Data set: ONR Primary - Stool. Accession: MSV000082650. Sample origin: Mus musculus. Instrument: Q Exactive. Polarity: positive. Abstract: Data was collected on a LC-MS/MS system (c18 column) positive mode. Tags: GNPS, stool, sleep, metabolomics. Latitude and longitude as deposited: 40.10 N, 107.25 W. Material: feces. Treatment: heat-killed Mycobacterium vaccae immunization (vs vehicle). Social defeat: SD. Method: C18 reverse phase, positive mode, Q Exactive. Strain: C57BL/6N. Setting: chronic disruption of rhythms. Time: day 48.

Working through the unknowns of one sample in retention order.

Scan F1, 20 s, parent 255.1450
70.0653|8 = C4H8N+
72.0810|5 = C4H10N+
84.0444|4
84.0809|33 = C5H10N+
97.0286|3
110.0713|100 = C5H8N3+
123.0553|8 = C6H7N2O+
126.0550|19 = C6H8NO2+
130.0864|12 = C6H12NO2+
138.0661|3
139.0499|3
140.0823|3
142.0478|3
152.0707|5 = C8H10NO2+
156.0769|30 = C6H10N3O2+ (loss of C5H9NO)
164.1184|4 = C9H14N3+ (loss of C2H5NO3)
166.0616|3
167.0815|4 = C8H11N2O2+ (loss of C3H8N2O)
209.1411|8
210.0872|4
210.1101|4
210.1241|10 = C10H16N3O2+ (loss of CH3NO)
237.1364|8
Annotation: Tentative composition C11H19N4O3+. This spectrum alone may not be enough to confirm it.

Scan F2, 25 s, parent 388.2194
70.0655|9 = C4H8N+
72.0810|16 = C4H10N+
83.0606|16 = C4H7N2+
84.0444|32 = C4H6NO+
84.0809|23 = C5H10N+
86.0965|73 = C5H12N+
101.0711|19 = C4H9N2O+
102.0549|11 = C4H8NO2+
129.0658|20 = C5H9N2O2+
129.1020|25 = C6H13N2O+
130.0499|59 = C5H8NO3+
130.0862|12 = C6H12NO2+
131.1181|11 = C6H15N2O+
141.0659|11 = C6H9N2O2+
147.0764|100 = C5H11N2O3+
147.1127|19 = C6H15N2O2+
148.0599|9 = C5H10NO4+
196.1445|72 = C10H18N3O+
197.1287|53 = C10H17N2O2+
214.1550|28 = C10H20N3O2+
224.1391|31 = C11H18N3O2+
225.1238|12 = C11H17N2O3+
242.1493|20 = C11H20N3O3+
260.1610|3
370.2075|12 = C16H28N5O5+ (loss of H2O)
370.2473|10
371.2350|6
Annotation: [M+H]+ of C16H29N5O6; a weak lead is Gln-Leu-Gln, CC(C)CC(NC(=O)C(N)CCC(N)=O)C(=O)NC(CCC(N)=O)C(=O)O or something close to it.
Candidates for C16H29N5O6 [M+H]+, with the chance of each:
  Gln-Leu-Gln, CC(C)CC(NC(=O)C(N)CCC(N)=O)C(=O)NC(CCC(N)=O)C(=O)O 15%
  none of these 85%

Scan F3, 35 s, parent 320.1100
70.0654|8 = C4H8N+
72.0808|5 = C4H10N+
84.0809|6 = C5H10N+
86.0965|20 = C5H12N+
104.0526|5
114.8394|5
171.0504|8
172.0574|6 = C5H11NNaO4+
173.1282|23
180.8862|5
188.0686|24 = C9H11NNaO2+
203.1210|6
230.0788|24 = C11H13NNaO3+ (loss of C3H6O3)
261.0849|24
320.1095|100 = precursor
Annotation: Tentative composition C14H19NNaO6+.

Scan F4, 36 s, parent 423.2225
74.0941|6
84.0807|11 = C5H10N+
86.0918|8
86.0963|46 = C5H12N+
110.0709|9 = C5H8N3+
129.1021|8 = C6H13N2O+
130.0498|63 = C5H8NO3+
136.0756|71 = C8H10NO+
147.0763|100 = C5H11N2O3+
249.1599|33 = C14H21N2O2+
274.8480|8
386.4393|6
Annotation: [M+H]+ of C20H30N4O6; a weak lead is Tyr-Leu-Gln, CC(C)CC(NC(=O)C(N)Cc1ccc(O)cc1)C(=O)NC(CCC(N)=O)C(=O)O or something close to it.
Candidates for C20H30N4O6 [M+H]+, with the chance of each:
  Tyr-Leu-Gln, CC(C)CC(NC(=O)C(N)Cc1ccc(O)cc1)C(=O)NC(CCC(N)=O)C(=O)O 17%
  none of these 83%

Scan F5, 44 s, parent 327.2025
70.0656|8 = C4H8N+
83.0604|41 = C4H7N2+
118.0863|6 = C5H12NO2+
136.0755|6 = C8H10NO+
182.1287|100 = C9H16N3O+
210.1242|25 = C10H16N3O2+
Annotation: Tentative composition C15H27N4O4+. This ion alone may not settle the call.

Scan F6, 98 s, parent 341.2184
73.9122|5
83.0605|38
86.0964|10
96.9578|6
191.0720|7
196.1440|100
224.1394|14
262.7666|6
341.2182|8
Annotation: Ranked ion formulas (unconfirmed): C16H29N4O4+ (70% of fragment height). If right, neutral C16H28N4O4, [M+H]+. If C16H29N4O4+: peaks explained: 224.1394 C11H18N3O2+, 196.1440 C10H18N3O+, 86.0964 C5H12N+, 83.0605 C4H7N2+.

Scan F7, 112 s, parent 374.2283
86.0964|100 = C5H12N+
148.0598|4 = C5H10NO4+
199.1806|47 = C11H23N2O+
227.1757|15 = C12H23N2O2+
243.7338|5
256.8266|5
Annotation: [M+H]+ of C17H31N3O6; a weak lead is Ile-Ile-Glu, CCC(C)C(N)C(=O)NC(C(=O)NC(CCC(=O)O)C(=O)O)C(C)CC or something close to it.
Candidates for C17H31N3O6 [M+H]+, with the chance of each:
  Ile-Ile-Glu, CCC(C)C(N)C(=O)NC(C(=O)NC(CCC(=O)O)C(=O)O)C(C)CC 8%
  Leu-Leu-Glu, CC(C)CC(N)C(=O)NC(CC(C)C)C(=O)NC(CCC(=O)O)C(=O)O 8%
  Ile-Leu-Glu, CCC(C)C(N)C(=O)NC(CC(C)C)C(=O)NC(CCC(=O)O)C(=O)O 7%
  Leu-Ile-Glu, CCC(C)C(NC(=O)C(N)CC(C)C)C(=O)NC(CCC(=O)O)C(=O)O 5%
  none of these 72%

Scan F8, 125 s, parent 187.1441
56.0500|10 = C3H6N+
58.0656|10 = C3H8N+
60.0449|34 = C2H6NO+
70.0655|17 = C4H8N+
72.0811|100 = C4H10N+
74.0604|4
84.0445|9 = C4H6NO+
86.0602|5 = C4H8NO+
86.0966|19 = C5H12N+
87.0554|34 = C3H7N2O+
88.0218|3
96.0809|3
101.0710|24 = C4H9N2O+ (loss of C5H10O)
114.0913|32 = C6H12NO+ (loss of C3H7NO)
126.1280|3
142.1229|10 = C8H16NO+ (loss of CH3NO)
146.0601|6
159.1129|73 = C7H15N2O2+ (loss of C2H4)
170.0601|6
187.1438|11 = precursor
Annotation: Tentative composition C9H19N2O2+.
